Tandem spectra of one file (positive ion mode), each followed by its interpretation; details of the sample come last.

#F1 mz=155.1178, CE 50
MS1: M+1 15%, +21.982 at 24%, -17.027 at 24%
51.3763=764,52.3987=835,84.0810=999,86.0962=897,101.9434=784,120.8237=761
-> Likely formula C8H14N2O ([M+H]+, ion C8H15N2O+). Much of the strong signal is not assigned to this ion. tR 1159 s.

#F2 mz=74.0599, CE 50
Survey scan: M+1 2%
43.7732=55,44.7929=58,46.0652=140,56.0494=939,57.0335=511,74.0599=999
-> Likely formula C3H7NO ([M+H]+, ion C3H8NO+). tR 1159 s.
Ranked candidates for C3H7NO [M+H]+: Aminoacetone, CC(=O)CN (39%); Propanamide, CCC(N)=O (9%); 2-aminoprop-2-en-1-ol, C=C(N)CO (3%); something else (49%)
Peak assignments: 46.0652 = C2H8N+ (CO lost); 56.0494 = C3H6N+ (H2O lost); 57.0335 = C3H5O+ (NH3 lost); 74.0599 = C3H8NO+ (precursor)

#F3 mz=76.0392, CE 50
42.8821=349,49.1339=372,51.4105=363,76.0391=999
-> Best ion formula, uncertain: C2H6NO2+. This scan alone may not settle the call. tR 1160 s.

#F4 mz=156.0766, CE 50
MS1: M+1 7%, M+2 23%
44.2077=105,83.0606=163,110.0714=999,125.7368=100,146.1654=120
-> Likely formula C6H9N3O2 ([M+H]+, ion C6H10N3O2+). tR 1160 s.
Ranked candidates for C6H9N3O2 [M+H]+: histidine, NC(Cc1c[nH]cn1)C(=O)O (34%); something else (66%)
Peak assignments: 83.0606 = C4H7N2+ (C2H3NO2 lost); 110.0714 = C5H8N3+ (CH2O2 lost)

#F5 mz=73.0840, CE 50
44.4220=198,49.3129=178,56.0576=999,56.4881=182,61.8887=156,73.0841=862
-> Composition C4H10N+; not identified further. The selected precursor is its M+1 isotope peak. tR 1160 s.

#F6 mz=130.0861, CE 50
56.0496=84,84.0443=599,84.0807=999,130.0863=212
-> [M+H]+ of C6H11NO2; best candidate, uncertain: Pipecolic acid, O=C(O)C1CCCCN1. Class: Carboxylic acids and derivatives. The spectrum may be mixed. tR 1160 s.
Ranked candidates for C6H11NO2 [M+H]+: Pipecolic acid, O=C(O)C1CCCCN1 (70%); something else (30%)
Peak assignments: 56.0496 = C3H6N+ (C3H6O2 lost); 84.0443 = C4H6NO+ (C2H6O lost); 84.0807 = C5H10N+ (CH2O2 lost); 130.0863 = C6H12NO2+ (precursor)

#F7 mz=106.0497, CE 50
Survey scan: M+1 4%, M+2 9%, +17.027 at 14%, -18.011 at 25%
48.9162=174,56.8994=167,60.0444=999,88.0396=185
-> [M+H]+ of C3H7NO3; best candidate, uncertain: SERINE, NC(CO)C(=O)O. Class: Carboxylic acids and derivatives. tR 1160 s.
Ranked candidates for C3H7NO3 [M+H]+: SERINE, NC(CO)C(=O)O (68%); something else (32%)
Peak assignments: 60.0444 = C2H6NO+ (CH2O2 lost); 88.0396 = C3H6NO2+ (H2O lost)

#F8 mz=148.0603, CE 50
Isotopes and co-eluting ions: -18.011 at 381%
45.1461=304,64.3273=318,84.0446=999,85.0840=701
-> Composition C5H10NO4+; not identified further. This scan alone may not settle the call. Much of the strong signal is not assigned to this ion. tR 1161 s.

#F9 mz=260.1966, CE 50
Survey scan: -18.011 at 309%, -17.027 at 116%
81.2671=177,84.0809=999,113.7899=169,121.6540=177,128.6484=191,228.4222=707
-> Composition C12H26N3O3+; not identified further. This scan alone may not settle the call. Much of the strong signal is not assigned to this ion. tR 1161 s.

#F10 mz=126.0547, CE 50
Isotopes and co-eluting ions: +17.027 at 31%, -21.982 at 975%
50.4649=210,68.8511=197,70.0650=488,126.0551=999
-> Composition C6H8NO2+; not identified further. This scan alone may not settle the call. tR 1161 s.
Peak assignments: 70.0650 = C4H8N+ (C2O2 lost); 126.0551 = C6H8NO2+ (precursor)

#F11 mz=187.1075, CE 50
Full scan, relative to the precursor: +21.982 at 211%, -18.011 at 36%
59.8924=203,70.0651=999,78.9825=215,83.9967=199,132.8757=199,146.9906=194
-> Likely formula C8H14N2O3 ([M+H]+, ion C8H15N2O3+). tR 1161 s.

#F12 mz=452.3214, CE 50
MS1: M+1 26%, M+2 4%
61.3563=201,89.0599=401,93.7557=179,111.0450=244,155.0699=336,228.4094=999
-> Best ion formula, uncertain: C22H46NO8+. Much of the strong signal is not assigned to this ion. tR 1161 s.

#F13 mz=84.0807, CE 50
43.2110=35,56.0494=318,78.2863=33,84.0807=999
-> Composition C5H10N+; not identified further. This scan alone may not settle the call. tR 1162 s.
Ranked candidates for C5H9N [M+H]+: Pentanenitrile, CCCCC#N (11%); 2-Methylbutyronitrile, CCC(C)C#N (4%); something else (85%)
Peak assignments: 56.0494 = C3H6N+ (C2H4 lost); 84.0807 = C5H10N+ (precursor)

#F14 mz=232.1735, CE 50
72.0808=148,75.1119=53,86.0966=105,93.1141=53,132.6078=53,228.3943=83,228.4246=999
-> Composition C11H23N2O3+; not identified further. The selected precursor is its M+1 isotope peak. tR 1162 s.

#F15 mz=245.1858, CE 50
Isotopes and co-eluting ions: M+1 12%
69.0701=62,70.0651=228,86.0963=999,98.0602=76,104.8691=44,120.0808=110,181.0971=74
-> [M+H]+ of C12H24N2O3; a weak lead is H-Leu-Ile-OH, CCC(C)C(NC(=O)C(N)CC(C)C)C(=O)O or something close to it. Class: Carboxylic acids and derivatives. tR 1162 s.
Peak assignments: 69.0701 = C5H9+; 70.0651 = C4H8N+; 86.0963 = C5H12N+; 98.0602 = C5H8NO+; 120.0808 = C8H10N+

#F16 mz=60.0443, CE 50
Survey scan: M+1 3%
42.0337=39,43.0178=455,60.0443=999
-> Composition C2H6NO+; not identified further. Class: Carboximidic acids and derivatives. tR 1162 s.
Peak assignments: 42.0337 = C2H4N+ (H2O lost); 43.0178 = C2H3O+ (NH3 lost); 60.0443 = C2H6NO+ (precursor)

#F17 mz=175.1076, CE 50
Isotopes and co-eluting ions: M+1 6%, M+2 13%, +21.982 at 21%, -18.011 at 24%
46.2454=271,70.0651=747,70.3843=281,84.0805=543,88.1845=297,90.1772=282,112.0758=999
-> Composition C7H15N2O3+; not identified further. Class: Carboxylic acids and derivatives. tR 1162 s.
Ranked candidates for C7H14N2O3 [M+H]+: N-epsilon-Formyl-L-lysine, NC(CCCCNC=O)C(=O)O (20%); something else (80%)
Peak assignments: 70.0651 = C4H8N+; 84.0805 = C5H10N+ (C2H5NO3 lost); 112.0758 = C6H10NO+ (CH5NO2 lost)

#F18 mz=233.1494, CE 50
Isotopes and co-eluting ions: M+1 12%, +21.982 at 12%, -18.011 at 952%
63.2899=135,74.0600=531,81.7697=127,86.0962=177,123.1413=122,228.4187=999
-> Composition C10H21N2O4+; not identified further. Much of the strong signal is not assigned to this ion. tR 1162 s.

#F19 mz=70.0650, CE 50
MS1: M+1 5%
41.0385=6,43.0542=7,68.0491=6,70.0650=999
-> Composition C4H8N+; not identified further. tR 1163 s.
Peak assignments: 41.0385 = C3H5+ (CH3N lost); 43.0542 = C3H7+ (HCN lost); 70.0650 = C4H8N+ (precursor)

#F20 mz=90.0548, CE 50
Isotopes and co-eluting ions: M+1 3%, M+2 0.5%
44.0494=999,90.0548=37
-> [M+H]+ of C3H7NO2; best candidate, uncertain: Alanine, CC(N)C(=O)O. Class: Carboxylic acids and derivatives. tR 1163 s.
Ranked candidates for C3H7NO2 [M+H]+: Alanine, CC(N)C(=O)O (51%); Sarcosine, CNCC(=O)O (13%); something else (36%)
Peak assignments: 44.0494 = C2H6N+ (CH2O2 lost); 90.0548 = C3H8NO2+ (precursor)

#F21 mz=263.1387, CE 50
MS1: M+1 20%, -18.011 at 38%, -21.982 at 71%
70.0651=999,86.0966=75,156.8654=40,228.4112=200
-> Best ion formula, uncertain: C14H19N2O3+. tR 1163 s.
Ranked candidates for C14H18N2O3 [M+H]+: Prolylyphenylalanine, O=C(O)C(Cc1ccccc1)NC(=O)C1CCCN1 (29%); something else (71%)
Peak assignments: 70.0651 = C4H8N+; 86.0966 = C5H12N+

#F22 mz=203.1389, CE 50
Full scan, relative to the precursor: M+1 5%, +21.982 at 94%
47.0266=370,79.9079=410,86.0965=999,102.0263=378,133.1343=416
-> Best ion formula, uncertain: C9H19N2O3+. Class: Carboxylic acids and derivatives. tR 1163 s.
Ranked candidates for C9H18N2O3 [M+H]+: Leu-ala, CC(C)CC(N)C(=O)NC(C)C(=O)O (42%); something else (58%)
Peak assignments: 86.0965 = C5H12N+; 133.1343 = C6H17N2O+ (C3H2O2 lost)

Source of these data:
Source: Escherichia coli
MS platform: Thermo Orbitrap Exploris 240
Material: culture supernatant
Strain: clinical isolate
Time: 4 h
Dose: 4x MIC
Title: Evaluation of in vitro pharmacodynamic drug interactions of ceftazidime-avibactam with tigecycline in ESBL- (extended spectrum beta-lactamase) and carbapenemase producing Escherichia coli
